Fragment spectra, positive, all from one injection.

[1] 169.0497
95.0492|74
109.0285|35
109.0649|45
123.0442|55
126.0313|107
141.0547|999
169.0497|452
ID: [M+H]+ of C8H8O4, probably 2,6-Dimethoxyquinone, COC1=CC(=O)C=C(OC)C1=O. Likely class: Organooxygen compounds. RT 3.7 min.
Ranked candidates for C8H8O4 [M+H]+: 2,6-Dimethoxyquinone, COC1=CC(=O)C=C(OC)C1=O 0.72 | 2,5-Dimethoxy-1,4-benzoquinone, COC1=CC(=O)C(OC)=CC1=O 0.08 | 3,5-dimethoxycyclohexa-3,5-diene-1,2-dione, COC1=CC(=O)C(=O)C(OC)=C1 0.03 | 4,5-dimethoxycyclohexa-3,5-diene-1,2-dione, COC1=CC(=O)C(=O)C=C1OC 0.03 | other 0.14
Peak formulas, by exact mass: 169.0497 C8H9O4+ (precursor) | 141.0547 C7H9O3+ (loss of CO) | 126.0313 C6H6O3+• | 123.0442 C7H7O2+ (loss of CH2O2) | 95.0492 C6H7O+ (loss of C2H2O3)

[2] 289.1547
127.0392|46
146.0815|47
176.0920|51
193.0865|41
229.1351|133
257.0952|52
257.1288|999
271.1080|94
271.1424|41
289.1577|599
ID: Neutral losses: CH4O to 257.1288. Formula candidates: C16H21N2O3+ 0.73. If right, neutral C16H20N2O3, [M+H]+. Under C16H21N2O3+: main product ions: 257.1288 C15H17N2O2+, 193.0865 C11H13O3+, 146.0815 C6H12NO3+, 127.0392 C6H7O3+. RT 3.8 min.

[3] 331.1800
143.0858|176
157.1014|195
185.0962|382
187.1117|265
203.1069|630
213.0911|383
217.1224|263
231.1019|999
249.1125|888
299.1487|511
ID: Small ions: 157.1014 C12H13+, 143.0858 C11H11+. RT 3.8 min.

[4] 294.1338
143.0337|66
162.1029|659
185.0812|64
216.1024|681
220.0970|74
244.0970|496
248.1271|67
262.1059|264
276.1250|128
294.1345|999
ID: C15H20NO5+; most likely C15H19NO5 as [M+H]+. No structure assigned. RT 3.8 min.
Peak formulas, by exact mass: 294.1345 C15H20NO5+ (precursor) | 244.0970 C14H14NO3+ (loss of CH6O2) | 220.0970 C12H14NO3+ (loss of C3H6O2) | 216.1024 C13H14NO2+ (loss of C2H6O3) | 185.0812 C9H13O4+ (loss of C6H7NO) | 143.0337 C6H7O4+ (loss of C9H13NO)

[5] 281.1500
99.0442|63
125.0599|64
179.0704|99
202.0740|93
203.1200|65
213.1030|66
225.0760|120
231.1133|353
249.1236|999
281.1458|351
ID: Tentative composition C14H21N2O4+. RT 3.8 min.
Peak formulas, by exact mass: 249.1236 C13H17N2O3+ (loss of CH4O) | 231.1133 C13H15N2O2+ (loss of CH6O2) | 213.1030 C13H13N2O+ (loss of CH8O3) | 179.0704 C10H11O3+ (loss of C4H10N2O) | 125.0599 C7H9O2+ (loss of C7H12N2O2) | 99.0442 C5H7O2+ (loss of C9H14N2O2)

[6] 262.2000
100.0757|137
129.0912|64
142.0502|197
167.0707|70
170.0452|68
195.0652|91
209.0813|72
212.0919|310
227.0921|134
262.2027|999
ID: Small ions: 129.0912 C7H13O2+, 100.0757 C5H10NO+. RT 3.9 min.

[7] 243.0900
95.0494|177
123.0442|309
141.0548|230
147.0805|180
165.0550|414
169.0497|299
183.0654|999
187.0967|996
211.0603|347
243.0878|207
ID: Small ions: 123.0442 C7H7O2+, 95.0494 C6H7O+. RT 4.0 min.

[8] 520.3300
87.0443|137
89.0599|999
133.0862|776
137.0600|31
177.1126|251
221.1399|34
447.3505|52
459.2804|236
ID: Small ions: 133.0862 C6H13O3+, 89.0599 C4H9O2+, 87.0443 C4H7O2+. Commonly read as 133.0862 (polyethylene glycol unit), 89.0599 (polyethylene glycol unit), though other structures fit. Formula candidates: C26H50NO7S+ 0.10. RT 4.1 min.

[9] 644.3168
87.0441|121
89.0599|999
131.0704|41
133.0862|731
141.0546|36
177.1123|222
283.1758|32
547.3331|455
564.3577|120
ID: Tentatively O=S(=O)(O)OCCOCCOCCOCCOCCOCCOCCOCCOCCOCCOCCOCCO (C24H50O16S, [M+NH4]+). RT 4.1 min.
Ranked candidates for C24H50O16S [M+NH4]+: O=S(=O)(O)OCCOCCOCCOCCOCCOCCOCCOCCOCCOCCOCCOCCO 0.64 | other 0.36
Peak formulas, by exact mass: 547.3331 C24H51O13+ (loss of H3NO3S) | 177.1123 C8H17O4+ | 133.0862 C6H13O3+ | 131.0704 C6H11O3+ | 89.0599 C4H9O2+ | 87.0441 C4H7O2+

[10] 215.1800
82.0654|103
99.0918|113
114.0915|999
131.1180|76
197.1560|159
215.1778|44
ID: Tentative composition C16H23+. May be an in-source fragment. Some main peaks are unassigned, so the spectrum may be mixed. RT 4.1 min.

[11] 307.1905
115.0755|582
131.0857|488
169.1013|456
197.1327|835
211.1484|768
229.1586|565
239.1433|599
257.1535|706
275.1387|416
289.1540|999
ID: Ion formula C18H27O4+; adduct and structure open. RT 4.1 min.
Peak formulas, by exact mass: 257.1535 C17H21O2+ (loss of CH6O2) | 239.1433 C17H19O+ (loss of CH8O3) | 229.1586 C16H21O+ (loss of C2H6O3) | 211.1484 C16H19+ (loss of C2H8O4) | 197.1327 C15H17+ (loss of C3H10O4) | 115.0755 C6H11O2+ (loss of C12H16O2)

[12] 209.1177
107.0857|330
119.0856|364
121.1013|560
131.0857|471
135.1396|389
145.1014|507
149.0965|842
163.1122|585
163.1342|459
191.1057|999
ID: Ion formula C12H17O3+; adduct and structure open. May be an in-source fragment. RT 4.1 min.
Peak formulas, by exact mass: 163.1122 C11H15O+ (loss of CH2O2) | 149.0965 C10H13O+ (loss of C2H4O2) | 121.1013 C9H13+ (loss of C3H4O3) | 119.0856 C9H11+ (loss of C3H6O3) | 107.0857 C8H11+ (loss of C4H6O3)

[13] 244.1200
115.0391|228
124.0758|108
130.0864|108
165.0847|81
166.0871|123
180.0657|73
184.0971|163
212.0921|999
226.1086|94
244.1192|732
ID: C11H18NO5+; most likely C11H17NO5 as [M+H]+. No structure assigned. RT 4.2 min.
Peak formulas, by exact mass: 244.1192 C11H18NO5+ (precursor) | 226.1086 C11H16NO4+ (loss of H2O) | 212.0921 C10H14NO4+ (loss of CH4O) | 184.0971 C9H14NO3+ (loss of C2H4O2) | 180.0657 C9H10NO3+ (loss of C2H8O2) | 166.0871 C9H12NO2+ (loss of C2H6O3) | 130.0864 C6H12NO2+ (loss of C5H6O3) | 124.0758 C7H10NO+ (loss of C4H8O4) | 115.0391 C5H7O3+ (loss of C6H11NO2)

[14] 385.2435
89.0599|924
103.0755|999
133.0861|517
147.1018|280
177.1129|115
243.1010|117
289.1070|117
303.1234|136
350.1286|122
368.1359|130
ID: Tentatively COCCOCCOCCOCCOCCOCCOCCOCCO (C17H36O9, [M+H]+). RT 4.2 min.
Ranked candidates for C17H36O9 [M+H]+: COCCOCCOCCOCCOCCOCCOCCOCCO 0.69 | other 0.31
Peak formulas, by exact mass: 177.1129 C8H17O4+ | 147.1018 C7H15O3+ | 133.0861 C6H13O3+ | 103.0755 C5H11O2+ | 89.0599 C4H9O2+

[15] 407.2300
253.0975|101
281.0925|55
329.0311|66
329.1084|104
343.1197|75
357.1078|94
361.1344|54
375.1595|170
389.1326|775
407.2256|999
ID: No annotation. RT 4.2 min.

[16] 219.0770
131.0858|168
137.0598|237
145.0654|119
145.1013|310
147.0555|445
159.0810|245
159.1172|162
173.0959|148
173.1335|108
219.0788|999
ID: Small ions: 137.0598 C8H9O2+. RT 4.2 min.

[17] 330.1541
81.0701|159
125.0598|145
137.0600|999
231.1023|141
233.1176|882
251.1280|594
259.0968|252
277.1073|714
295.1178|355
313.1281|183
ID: Neutral losses: NH3 to 313.1281, H2O + NH3 to 295.1178. Formula candidates: C15H24NO7+ 0.67. If right, neutral C15H20O7, [M+NH4]+. Under C15H24NO7+: fragment formulas: 313.1281 C15H21O7+, 295.1178 C15H19O6+, 277.1073 C15H17O5+, 259.0968 C15H15O4+, 251.1280 C14H19O4+, 233.1176 C14H17O3+, 231.1023 C14H15O3+, 137.0600 C8H9O2+, 125.0598 C7H9O2+, 81.0701 C6H9+. RT 4.3 min.

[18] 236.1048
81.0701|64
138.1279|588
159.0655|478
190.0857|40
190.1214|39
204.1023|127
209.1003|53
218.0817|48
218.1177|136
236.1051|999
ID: Neutral losses: H3PO4 to 138.1279. Small ions: 138.1279 C9H16N+, 81.0701 C6H9+. RT 4.3 min.

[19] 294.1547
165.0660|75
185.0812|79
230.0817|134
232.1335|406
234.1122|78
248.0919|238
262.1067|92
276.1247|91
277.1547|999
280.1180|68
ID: Unknown. RT 4.4 min.

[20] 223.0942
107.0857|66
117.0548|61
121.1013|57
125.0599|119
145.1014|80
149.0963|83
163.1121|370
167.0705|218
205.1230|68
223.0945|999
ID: C10H16NaO4+; most likely C10H16O4 as [M+Na]+. No structure assigned. RT 4.4 min.
Peak formulas, by exact mass: 223.0945 C10H16NaO4+ (precursor) | 167.0705 C9H11O3+ (loss of CH5NaO) | 149.0963 C10H13O+ (loss of H3NaO3) | 125.0599 C7H9O2+ (loss of C3H7NaO2) | 121.1013 C9H13+ (loss of CH3NaO4) | 117.0548 C5H9O3+ (loss of C5H7NaO) | 107.0857 C8H11+ (loss of C2H5NaO4)

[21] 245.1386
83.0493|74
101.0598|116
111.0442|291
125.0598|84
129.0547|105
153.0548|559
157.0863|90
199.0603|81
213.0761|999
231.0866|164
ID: Ion formula C12H21O5+; adduct and structure open. This scan alone may not settle the call. RT 4.5 min.

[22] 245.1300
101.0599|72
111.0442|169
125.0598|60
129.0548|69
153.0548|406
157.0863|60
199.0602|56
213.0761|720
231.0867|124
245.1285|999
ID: Small ions: 125.0598 C7H9O2+, 111.0442 C6H7O2+, 101.0599 C5H9O2+. RT 4.5 min.

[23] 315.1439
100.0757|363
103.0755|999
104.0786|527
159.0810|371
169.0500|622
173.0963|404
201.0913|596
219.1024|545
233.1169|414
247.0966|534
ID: Small ions: 169.0500 C8H9O4+, 103.0755 C5H11O2+, 100.0757 C5H10NO+. RT 4.5 min.

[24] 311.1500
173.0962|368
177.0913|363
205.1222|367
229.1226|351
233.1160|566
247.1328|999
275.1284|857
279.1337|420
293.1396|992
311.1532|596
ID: Neutral losses: H2O to 293.1396, 2 H2O to 275.1284, CH2O2 + H2O to 247.1328. Formula candidates: C16H23O6+ 0.74. If right, neutral C16H22O6, [M+H]+. Under C16H23O6+: fragment formulas: 293.1396 C16H21O5+, 275.1284 C16H19O4+, 247.1328 C15H19O3+, 229.1226 C15H17O2+, 205.1222 C13H17O2+, 177.0913 C11H13O2+, 173.0962 C12H13O+. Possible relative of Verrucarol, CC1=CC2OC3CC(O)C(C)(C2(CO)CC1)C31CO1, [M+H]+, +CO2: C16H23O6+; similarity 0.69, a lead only. RT 4.5 min.

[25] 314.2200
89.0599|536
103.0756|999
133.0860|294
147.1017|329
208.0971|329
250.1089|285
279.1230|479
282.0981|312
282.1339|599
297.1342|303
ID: Small ions: 103.0756 C5H11O2+, 89.0599 C4H9O2+. Commonly read as 89.0599 (polyethylene glycol unit), though other structures fit. RT 4.6 min.

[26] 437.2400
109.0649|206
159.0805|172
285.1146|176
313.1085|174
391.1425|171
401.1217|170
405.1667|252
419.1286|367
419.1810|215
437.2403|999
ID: Small ions: 109.0649 C7H9O+. RT 4.6 min.

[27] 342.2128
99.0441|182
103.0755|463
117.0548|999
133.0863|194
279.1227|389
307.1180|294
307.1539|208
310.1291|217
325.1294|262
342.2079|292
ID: C14H32NO8+; most likely C14H28O8 as [M+NH4]+. No structure assigned. RT 4.6 min.

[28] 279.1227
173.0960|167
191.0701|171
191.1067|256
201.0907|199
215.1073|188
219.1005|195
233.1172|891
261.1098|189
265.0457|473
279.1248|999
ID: C15H19O5+; most likely C15H18O5 as [M+H]+. No structure assigned. RT 4.6 min.
Peak formulas, by exact mass: 279.1248 C15H19O5+ (precursor) | 233.1172 C14H17O3+ (loss of CH2O2) | 215.1073 C14H15O2+ (loss of CH2O2 + H2O) | 201.0907 C13H13O2+ (loss of C2H6O3) | 191.1067 C12H15O2+ (loss of C3H4O3) | 191.0701 C11H11O3+ (loss of C4H8O2) | 173.0960 C12H13O+ (loss of C3H6O4)

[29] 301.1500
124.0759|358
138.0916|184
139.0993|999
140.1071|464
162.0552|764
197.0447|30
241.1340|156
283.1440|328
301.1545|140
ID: Small ions: 140.1071 C8H14NO+, 138.0916 C8H12NO+, 124.0759 C7H10NO+. RT 4.7 min.

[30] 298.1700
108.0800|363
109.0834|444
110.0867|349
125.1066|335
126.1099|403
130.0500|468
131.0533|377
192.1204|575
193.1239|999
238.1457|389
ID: No confident match or formula. RT 4.8 min.

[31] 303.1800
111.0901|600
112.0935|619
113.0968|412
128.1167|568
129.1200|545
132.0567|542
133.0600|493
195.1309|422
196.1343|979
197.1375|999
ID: Tentative composition C15H27O6+. This scan alone may not settle the call. Some main peaks are unassigned, so the spectrum may be mixed. RT 4.8 min.

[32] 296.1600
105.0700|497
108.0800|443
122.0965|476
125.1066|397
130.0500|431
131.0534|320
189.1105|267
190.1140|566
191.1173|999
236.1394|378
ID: Neutral losses: C2H4O2 to 236.1394. Small ions: 130.0500 C5H8NO3+, 122.0965 C8H12N+, 105.0700 C8H9+. RT 4.8 min.

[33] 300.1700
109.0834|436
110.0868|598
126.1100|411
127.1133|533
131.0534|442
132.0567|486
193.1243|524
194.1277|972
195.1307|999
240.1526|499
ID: Unassigned. RT 4.8 min.

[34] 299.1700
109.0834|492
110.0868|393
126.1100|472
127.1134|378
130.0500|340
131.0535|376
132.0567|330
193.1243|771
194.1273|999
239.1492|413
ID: Neutral losses: C2H4O2 to 239.1492. Small ions: 130.0500 C5H8NO3+. RT 4.8 min.

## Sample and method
Source given for the study: environmental samples
Mass spectrometer: Q Exactive
Preparation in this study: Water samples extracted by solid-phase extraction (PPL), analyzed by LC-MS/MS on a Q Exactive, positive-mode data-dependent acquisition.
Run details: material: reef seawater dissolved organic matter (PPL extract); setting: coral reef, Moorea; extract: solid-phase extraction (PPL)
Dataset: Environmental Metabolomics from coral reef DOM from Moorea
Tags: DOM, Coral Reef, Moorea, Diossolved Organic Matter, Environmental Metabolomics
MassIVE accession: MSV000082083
